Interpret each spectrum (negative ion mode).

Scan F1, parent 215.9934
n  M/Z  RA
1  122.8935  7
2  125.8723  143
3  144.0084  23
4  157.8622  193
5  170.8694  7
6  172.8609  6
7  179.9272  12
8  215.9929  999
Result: Likely inorganic or metal-containing ion. (p = 0.80) The spectrum may be mixed. RT = 54 s CE 25.

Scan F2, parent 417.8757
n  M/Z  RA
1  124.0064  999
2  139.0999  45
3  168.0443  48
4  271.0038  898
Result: Likely inorganic or metal-containing ion. A better scan would help confirm this. (p = 0.78). RT = 55 s CE 25.

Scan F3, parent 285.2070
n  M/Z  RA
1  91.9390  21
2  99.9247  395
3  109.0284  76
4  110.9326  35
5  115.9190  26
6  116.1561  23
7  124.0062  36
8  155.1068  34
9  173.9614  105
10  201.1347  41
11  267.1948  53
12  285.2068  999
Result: Tentative composition C16H29O4-. A better scan would help confirm this. The spectrum may be mixed. RT = 71 s CE 25.

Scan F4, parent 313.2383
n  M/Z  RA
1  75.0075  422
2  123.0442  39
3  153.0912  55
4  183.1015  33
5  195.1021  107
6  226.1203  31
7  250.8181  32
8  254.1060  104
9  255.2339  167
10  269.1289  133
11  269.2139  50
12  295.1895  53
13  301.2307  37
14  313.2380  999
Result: The ion is C18H33O4-. A better scan would help confirm this. The spectrum may be mixed. RT = 70 s CE 25.

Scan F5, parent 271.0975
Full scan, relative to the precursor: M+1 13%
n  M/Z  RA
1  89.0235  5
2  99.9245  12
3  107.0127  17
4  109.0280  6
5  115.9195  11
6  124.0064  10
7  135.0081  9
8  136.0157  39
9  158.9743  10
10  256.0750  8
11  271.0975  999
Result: [M-H]- of C16H16O4; best candidate, uncertain: Angolensin (r), COc1ccc(C(C)C(=O)c2ccc(O)cc2O)cc1. RT = 76 s CE 25.

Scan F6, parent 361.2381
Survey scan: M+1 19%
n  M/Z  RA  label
1  87.0440  229
2  175.1486  45  C13H19-
3  221.1537  183  C14H21O2-
4  229.1962  194  C17H25-
5  229.7990  42
6  236.1051  319  C13H16O4-•
7  273.1860  333  C18H25O2-
8  281.2261  53
9  285.1874  61
10  293.1750  151  C17H25O4-
11  303.1967  57  C19H27O3-
12  325.2185  74
13  343.2283  120  C22H31O3-
14  361.2392  999  C22H33O4- (precursor)
Result: Ion C22H33O4-, likely [M-H]- of C22H34O4; structure open. Class: Fatty Acyls. (p = 0.96). RT = 74 s CE 25.

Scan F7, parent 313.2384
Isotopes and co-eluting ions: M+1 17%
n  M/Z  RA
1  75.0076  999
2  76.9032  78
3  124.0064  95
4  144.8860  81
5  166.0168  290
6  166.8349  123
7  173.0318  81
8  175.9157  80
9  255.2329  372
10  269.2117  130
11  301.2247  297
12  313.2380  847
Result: Tentative composition C18H33O4-. RT = 54 s CE 25.

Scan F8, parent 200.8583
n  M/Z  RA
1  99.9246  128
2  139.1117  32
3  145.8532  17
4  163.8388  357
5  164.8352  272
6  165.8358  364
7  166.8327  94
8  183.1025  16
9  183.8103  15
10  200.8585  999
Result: Likely inorganic or metal-containing ion. (p = 0.80) The spectrum may be mixed. RT = 54 s CE 25.

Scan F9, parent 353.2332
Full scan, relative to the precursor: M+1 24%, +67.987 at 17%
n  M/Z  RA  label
1  139.1120  35  C9H15O-
2  153.0908  30
3  167.1074  112  C10H15O2-
4  183.1015  50  C10H15O3-
5  193.1223  44  C12H17O2-
6  195.1021  83  C11H15O3-
7  209.1180  40  C12H17O3-
8  228.0789  33
9  235.1318  30
10  301.2331  31
11  309.2075  21  C18H29O4-
12  317.2108  36
13  335.2226  55  C20H31O4-
14  353.2331  999  C20H33O5- (precursor)
Result: Ion C20H33O5-, likely [M-H]- of C20H34O5; structure open. (p = 0.98). RT = 76 s CE 25.

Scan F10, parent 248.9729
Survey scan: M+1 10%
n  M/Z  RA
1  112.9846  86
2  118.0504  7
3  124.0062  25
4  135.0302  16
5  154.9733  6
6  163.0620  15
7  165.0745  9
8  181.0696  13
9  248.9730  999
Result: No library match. No formula scored well. RT = 67 s CE 25.

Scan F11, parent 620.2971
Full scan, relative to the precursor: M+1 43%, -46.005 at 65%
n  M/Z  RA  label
1  124.0057  169
2  144.8836  147
3  147.1179  134  C11H15-
4  301.2239  180  C14H29N4O3-
5  317.2129  336  C20H29O3-
6  333.3216  164
7  359.1748  424
8  533.9587  167
9  544.2802  999  C24H42N5O7S-
10  574.2915  455  C25H44N5O8S-
11  598.9222  179
Result: Tentative composition C26H46N5O10S-. A better scan would help confirm this. (p = 0.78). RT = 71 s CE 25.

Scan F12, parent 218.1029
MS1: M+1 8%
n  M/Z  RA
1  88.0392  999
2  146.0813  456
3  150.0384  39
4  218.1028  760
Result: Tentative composition C9H16NO5-. A better scan would help confirm this. RT = 66 s CE 25.

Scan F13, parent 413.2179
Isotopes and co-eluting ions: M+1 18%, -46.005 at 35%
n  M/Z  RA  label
1  75.0077  28
2  85.0281  19
3  113.0234  24  C5H5O3-
4  145.0822  16
5  186.1234  40
6  301.2035  17
7  301.2358  30
8  329.2334  364  C18H33O5-
9  413.2177  999  C21H33O8- (precursor)
Result: Tentative composition C21H33O8-. A better scan would help confirm this. (p = 0.69). RT = 68 s CE 25.

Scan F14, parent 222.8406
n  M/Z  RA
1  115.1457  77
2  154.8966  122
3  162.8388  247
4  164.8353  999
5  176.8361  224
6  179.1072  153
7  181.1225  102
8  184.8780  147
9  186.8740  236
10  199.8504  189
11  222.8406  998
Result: Likely inorganic or metal-containing ion. (p = 0.80) The spectrum may be mixed. RT = 53 s CE 25.

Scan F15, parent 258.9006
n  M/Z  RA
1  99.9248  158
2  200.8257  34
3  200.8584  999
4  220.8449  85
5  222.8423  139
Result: Likely inorganic or metal-containing ion. (p = 0.80). RT = 54 s CE 25.

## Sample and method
Mass spectrometer: Thermo Q Exactive Plus Orbitrap
Preparation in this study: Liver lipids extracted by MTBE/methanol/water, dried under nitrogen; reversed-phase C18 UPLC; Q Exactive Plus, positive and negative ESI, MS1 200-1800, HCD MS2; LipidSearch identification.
This injection: run type: pooled QC; method: negative mode, reversed phase C18; chromatography: Reversed phase; ACQUITY UPLC CSH C18 (100 x 2.1mm,1.7um); material: Liver
Dataset: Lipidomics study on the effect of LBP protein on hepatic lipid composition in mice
